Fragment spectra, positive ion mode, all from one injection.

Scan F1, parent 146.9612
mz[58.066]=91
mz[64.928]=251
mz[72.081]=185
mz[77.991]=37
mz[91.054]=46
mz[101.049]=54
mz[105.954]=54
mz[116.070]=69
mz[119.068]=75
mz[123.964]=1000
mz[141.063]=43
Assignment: Likely inorganic or metal-containing ion. A better scan would help confirm this. Confidence 0.78. Retention time: 1003 s.

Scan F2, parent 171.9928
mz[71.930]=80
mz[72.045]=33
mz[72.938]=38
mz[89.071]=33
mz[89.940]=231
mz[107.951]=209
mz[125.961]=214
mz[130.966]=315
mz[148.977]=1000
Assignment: Likely inorganic or metal-containing ion. Confidence 0.80. Retention time: 1003 s.

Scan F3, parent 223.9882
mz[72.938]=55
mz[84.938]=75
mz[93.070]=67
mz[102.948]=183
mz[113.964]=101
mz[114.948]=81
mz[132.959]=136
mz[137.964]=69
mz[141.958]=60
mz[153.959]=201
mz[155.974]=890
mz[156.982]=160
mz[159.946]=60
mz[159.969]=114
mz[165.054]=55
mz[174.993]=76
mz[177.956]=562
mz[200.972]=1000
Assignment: Likely inorganic or metal-containing ion. Confidence 0.80. Retention time: 1002 s.

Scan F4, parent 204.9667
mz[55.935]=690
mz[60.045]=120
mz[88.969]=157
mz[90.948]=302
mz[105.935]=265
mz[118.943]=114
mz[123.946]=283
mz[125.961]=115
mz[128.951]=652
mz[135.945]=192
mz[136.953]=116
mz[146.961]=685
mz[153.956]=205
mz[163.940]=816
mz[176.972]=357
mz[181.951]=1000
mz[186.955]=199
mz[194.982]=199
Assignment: Likely inorganic or metal-containing ion. Confidence 0.80. Retention time: 1003 s.

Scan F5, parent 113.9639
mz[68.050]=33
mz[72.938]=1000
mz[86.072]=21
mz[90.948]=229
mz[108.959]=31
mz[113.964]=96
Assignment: Probably not a sample metabolite as such: iron adduct ion, FeC2H4NO+. Confidence 0.97. Retention time: 1003 s.

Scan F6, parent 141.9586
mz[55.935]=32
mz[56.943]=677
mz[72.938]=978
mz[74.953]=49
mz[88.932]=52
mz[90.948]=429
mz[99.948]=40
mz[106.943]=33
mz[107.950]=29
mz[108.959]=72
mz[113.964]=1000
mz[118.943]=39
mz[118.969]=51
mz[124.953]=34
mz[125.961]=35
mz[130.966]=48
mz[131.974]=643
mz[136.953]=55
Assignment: Likely inorganic or metal-containing ion. Confidence 0.80. Retention time: 1001 s.

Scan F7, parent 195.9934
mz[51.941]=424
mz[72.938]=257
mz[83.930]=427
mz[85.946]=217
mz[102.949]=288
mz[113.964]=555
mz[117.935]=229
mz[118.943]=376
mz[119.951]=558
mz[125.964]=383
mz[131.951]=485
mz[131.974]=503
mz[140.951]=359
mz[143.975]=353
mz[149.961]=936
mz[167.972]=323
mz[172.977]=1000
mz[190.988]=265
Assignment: Likely inorganic or metal-containing ion. Confidence 0.80. Retention time: 1004 s.

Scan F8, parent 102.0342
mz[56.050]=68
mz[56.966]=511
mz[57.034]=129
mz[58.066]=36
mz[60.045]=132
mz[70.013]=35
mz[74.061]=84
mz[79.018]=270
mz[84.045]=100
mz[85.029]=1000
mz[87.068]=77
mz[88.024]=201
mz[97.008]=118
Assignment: Unassigned. Retention time: 1002 s.

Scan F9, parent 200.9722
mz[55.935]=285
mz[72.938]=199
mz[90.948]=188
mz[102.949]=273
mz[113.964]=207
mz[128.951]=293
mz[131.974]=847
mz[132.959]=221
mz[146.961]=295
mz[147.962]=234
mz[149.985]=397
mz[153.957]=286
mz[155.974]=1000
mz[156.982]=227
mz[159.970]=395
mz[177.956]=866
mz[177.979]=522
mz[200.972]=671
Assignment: Likely inorganic or metal-containing ion. Confidence 0.80. Retention time: 1004 s.

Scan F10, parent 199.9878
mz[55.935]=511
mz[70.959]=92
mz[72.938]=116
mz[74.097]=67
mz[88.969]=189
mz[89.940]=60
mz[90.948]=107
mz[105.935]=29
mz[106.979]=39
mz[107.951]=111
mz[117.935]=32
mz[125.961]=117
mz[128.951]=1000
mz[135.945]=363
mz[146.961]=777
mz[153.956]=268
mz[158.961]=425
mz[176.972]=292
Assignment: Likely inorganic or metal-containing ion. Confidence 0.80. Retention time: 1002 s.

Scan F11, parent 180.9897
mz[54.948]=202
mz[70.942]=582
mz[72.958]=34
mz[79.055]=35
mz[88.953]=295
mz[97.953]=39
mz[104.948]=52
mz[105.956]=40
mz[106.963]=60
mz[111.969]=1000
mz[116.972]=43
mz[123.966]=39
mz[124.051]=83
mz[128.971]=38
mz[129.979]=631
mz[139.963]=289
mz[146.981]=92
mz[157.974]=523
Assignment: Likely inorganic or metal-containing ion. Confidence 0.80. Retention time: 1003 s.

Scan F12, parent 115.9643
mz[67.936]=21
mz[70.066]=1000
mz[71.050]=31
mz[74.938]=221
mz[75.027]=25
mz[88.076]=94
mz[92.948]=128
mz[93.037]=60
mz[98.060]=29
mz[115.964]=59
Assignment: Probably not a sample metabolite as such: nickel adduct ion, NiC2H4NO+. A better scan would help confirm this. Confidence 0.81. Retention time: 1004 s.

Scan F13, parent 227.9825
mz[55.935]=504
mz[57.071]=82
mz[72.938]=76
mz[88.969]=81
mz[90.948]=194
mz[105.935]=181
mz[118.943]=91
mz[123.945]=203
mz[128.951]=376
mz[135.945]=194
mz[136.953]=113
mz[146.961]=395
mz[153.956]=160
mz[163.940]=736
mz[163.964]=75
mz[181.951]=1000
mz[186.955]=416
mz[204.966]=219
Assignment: Likely inorganic or metal-containing ion. Confidence 0.80. Retention time: 1002 s.

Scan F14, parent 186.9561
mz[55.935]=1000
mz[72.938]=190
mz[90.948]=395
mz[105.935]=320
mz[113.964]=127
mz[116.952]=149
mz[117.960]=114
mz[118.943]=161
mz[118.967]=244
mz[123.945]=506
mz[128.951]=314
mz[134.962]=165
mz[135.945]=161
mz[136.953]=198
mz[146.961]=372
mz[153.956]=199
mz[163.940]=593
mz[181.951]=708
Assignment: Likely inorganic or metal-containing ion. Confidence 0.80. Retention time: 1004 s.

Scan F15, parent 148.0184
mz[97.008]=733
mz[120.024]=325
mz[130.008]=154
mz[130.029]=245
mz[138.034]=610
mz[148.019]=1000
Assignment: Likely metal adduct ion. Confidence 0.60. Retention time: 1004 s.

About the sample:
Source: Homo sapiens
Study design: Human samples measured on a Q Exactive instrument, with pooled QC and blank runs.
Method: Q Exactive
Title: data grenoble-08-06-2020-blabla
